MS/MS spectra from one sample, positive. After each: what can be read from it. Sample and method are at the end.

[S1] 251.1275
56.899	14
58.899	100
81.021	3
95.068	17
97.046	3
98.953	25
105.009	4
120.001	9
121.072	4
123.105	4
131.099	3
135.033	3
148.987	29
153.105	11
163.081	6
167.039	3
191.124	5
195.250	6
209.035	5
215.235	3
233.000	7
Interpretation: Ion formula probably C14H19O4+. This scan alone may not settle the call. Much of the strong signal is not assigned to this ion. RT = 2365 s

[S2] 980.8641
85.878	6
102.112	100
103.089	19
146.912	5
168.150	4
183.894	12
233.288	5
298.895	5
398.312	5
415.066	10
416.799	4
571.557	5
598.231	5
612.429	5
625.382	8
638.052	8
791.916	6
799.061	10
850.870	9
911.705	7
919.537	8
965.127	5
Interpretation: Ion formula probably C63H114NO6+. Much of the strong signal is not assigned to this ion. RT = 2365 s

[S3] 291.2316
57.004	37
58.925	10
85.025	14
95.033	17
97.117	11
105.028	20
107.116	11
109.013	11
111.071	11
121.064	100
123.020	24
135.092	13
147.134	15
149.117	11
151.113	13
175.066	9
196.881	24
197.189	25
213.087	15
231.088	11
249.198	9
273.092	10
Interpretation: Ion formula probably C19H31O2+. RT = 2365 s

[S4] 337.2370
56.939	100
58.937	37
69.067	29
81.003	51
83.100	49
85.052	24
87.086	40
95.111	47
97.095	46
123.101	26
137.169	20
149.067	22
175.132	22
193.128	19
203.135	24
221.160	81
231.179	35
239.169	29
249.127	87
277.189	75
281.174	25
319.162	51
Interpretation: Ion formula probably C20H33O4+. Much of the strong signal is not assigned to this ion. RT = 2366 s

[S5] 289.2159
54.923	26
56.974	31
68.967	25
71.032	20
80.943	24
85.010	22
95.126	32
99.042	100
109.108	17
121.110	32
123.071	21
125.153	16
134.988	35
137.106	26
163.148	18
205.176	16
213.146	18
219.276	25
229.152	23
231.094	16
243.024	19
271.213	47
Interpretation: Unknown. RT = 2367 s

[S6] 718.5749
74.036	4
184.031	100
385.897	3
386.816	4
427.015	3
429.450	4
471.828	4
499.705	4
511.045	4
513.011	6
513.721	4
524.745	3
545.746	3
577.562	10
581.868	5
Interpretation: Probably PE O-35:1, C40H80NO7P, as [M+H]+. Confidence 0.74. RT = 2367 s

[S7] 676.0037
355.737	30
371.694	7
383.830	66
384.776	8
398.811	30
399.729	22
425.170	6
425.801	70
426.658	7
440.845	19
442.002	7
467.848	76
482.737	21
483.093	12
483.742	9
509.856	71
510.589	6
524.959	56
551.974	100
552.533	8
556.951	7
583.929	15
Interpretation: Reads as inorganic or metal-containing ion. Confidence 0.65. RT = 2367 s

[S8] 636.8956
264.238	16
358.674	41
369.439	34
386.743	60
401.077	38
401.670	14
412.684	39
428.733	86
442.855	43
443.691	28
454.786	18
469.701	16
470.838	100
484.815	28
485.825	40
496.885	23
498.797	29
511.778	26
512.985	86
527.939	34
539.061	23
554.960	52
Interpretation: Reads as inorganic or metal-containing ion. Confidence 0.65. RT = 2367 s

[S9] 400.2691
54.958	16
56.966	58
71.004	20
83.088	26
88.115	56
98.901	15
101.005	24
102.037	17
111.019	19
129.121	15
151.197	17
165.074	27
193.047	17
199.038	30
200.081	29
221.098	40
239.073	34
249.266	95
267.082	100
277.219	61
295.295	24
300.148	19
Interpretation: Ion formula probably C21H38NO6+. This scan alone may not settle the call. Much of the strong signal is not assigned to this ion. RT = 2367 s

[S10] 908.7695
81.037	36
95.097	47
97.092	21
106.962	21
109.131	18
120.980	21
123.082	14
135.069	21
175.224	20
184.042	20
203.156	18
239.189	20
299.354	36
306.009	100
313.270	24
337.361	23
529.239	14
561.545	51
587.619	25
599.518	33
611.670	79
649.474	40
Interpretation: Ion formula probably C58H102NO6+. Much of the strong signal is not assigned to this ion. RT = 2367 s

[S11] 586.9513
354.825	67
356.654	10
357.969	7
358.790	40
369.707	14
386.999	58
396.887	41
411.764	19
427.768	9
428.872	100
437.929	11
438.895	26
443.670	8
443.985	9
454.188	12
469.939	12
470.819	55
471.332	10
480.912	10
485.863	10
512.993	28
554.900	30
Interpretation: Reads as inorganic or metal-containing ion. Confidence 0.65. RT = 2368 s

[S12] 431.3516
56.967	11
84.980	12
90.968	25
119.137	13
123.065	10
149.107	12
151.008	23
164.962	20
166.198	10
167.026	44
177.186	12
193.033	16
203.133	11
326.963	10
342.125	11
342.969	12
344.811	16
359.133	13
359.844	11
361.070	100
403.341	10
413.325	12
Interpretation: Unknown. RT = 2368 s

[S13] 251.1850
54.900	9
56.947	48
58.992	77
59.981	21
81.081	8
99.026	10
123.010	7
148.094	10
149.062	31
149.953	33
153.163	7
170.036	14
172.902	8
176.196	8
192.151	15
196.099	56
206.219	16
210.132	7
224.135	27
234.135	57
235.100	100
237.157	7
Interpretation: No confident match or formula. RT = 2368 s

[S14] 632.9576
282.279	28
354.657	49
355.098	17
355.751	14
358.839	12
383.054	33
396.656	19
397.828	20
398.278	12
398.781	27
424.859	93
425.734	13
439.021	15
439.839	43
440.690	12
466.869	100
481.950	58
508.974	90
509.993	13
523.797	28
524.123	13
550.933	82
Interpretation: Reads as inorganic or metal-containing ion. Confidence 0.65. RT = 2368 s

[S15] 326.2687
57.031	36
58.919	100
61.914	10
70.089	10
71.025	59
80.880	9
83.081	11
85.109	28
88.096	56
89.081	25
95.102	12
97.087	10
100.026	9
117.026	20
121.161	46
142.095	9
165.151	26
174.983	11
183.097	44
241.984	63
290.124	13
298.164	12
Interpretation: Ion formula probably C19H36NO3+. Much of the strong signal is not assigned to this ion. RT = 2369 s

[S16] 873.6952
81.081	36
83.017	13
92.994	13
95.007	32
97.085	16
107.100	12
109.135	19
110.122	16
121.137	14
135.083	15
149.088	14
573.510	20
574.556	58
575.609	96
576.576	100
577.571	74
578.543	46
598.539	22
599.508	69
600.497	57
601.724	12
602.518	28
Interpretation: Ion formula probably C55H94NaO6+. Another ion of the same compound would help confirm this. RT = 2370 s

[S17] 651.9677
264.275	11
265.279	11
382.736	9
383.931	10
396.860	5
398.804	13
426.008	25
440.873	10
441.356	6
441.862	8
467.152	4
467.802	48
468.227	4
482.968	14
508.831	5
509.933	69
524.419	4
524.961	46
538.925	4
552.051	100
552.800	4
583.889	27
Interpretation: Reads as inorganic or metal-containing ion. Confidence 0.65. RT = 2371 s

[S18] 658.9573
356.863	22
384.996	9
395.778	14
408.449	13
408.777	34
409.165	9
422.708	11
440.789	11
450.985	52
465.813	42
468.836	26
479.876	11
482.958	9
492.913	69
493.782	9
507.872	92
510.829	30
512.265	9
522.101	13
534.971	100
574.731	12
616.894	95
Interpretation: Reads as inorganic or metal-containing ion. Confidence 0.65. RT = 2371 s

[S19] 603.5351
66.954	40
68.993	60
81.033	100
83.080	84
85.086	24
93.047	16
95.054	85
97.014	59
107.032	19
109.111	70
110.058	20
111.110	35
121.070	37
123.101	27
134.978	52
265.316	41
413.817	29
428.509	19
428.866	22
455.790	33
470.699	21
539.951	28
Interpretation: No annotation. RT = 2371 s

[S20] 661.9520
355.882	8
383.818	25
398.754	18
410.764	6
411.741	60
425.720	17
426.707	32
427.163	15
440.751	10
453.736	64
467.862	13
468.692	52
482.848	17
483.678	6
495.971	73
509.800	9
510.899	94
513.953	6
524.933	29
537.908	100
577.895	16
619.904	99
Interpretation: Reads as inorganic or metal-containing ion. Confidence 0.65. RT = 2372 s

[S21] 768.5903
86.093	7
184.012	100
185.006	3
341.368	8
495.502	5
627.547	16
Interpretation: Probably PC 36:2, C44H84NO8P, as [M+H-H2O]+. Confidence 0.74. RT = 2372 s.
Peaks:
627.547 C38H76O4P+

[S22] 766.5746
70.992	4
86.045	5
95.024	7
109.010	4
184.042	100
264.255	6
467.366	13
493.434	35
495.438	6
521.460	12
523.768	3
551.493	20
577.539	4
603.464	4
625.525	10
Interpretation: Ion formula probably C44H81NO7P+. RT = 2372 s

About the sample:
Species: Homo sapiens
Acquired on: Orbitrap Eclipse
Method: MS/MS in quadrupole linear ion trap
Material: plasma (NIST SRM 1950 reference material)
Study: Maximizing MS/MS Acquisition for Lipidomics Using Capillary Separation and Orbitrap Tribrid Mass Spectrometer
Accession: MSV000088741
